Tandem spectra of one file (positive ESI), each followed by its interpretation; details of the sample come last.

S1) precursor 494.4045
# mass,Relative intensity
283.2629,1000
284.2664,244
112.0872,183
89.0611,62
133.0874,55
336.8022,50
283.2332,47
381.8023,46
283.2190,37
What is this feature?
Tentative composition C26H56NO7+. This scan alone may not settle the call. Some main peaks are unassigned, so the spectrum may be mixed. Retention time: 5.9 min.

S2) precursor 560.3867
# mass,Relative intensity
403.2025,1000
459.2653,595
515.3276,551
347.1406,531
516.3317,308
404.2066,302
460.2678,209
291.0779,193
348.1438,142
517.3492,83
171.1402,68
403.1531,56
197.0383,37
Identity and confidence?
Formula candidates: C33H55NO4P+ (score 0.13, explains 53%). Retention time: 6.0 min.

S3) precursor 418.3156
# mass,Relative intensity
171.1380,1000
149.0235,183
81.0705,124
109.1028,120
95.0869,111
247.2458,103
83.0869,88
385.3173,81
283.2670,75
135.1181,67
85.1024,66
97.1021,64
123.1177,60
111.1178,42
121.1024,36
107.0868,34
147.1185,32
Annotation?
Small ions: 81.0705 C6H9+. Formula candidates: C22H44NO6+ (score 0.27, explains 34%). Retention time: 5.8 min.

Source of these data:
Organism: Homo sapiens
MS platform: Q Exactive
Preparation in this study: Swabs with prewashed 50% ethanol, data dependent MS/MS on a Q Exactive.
Material: skin or object surface swab
Extract: 50% ethanol swab
Study: MS Group 4 Person 4.1 through 4.4
MassIVE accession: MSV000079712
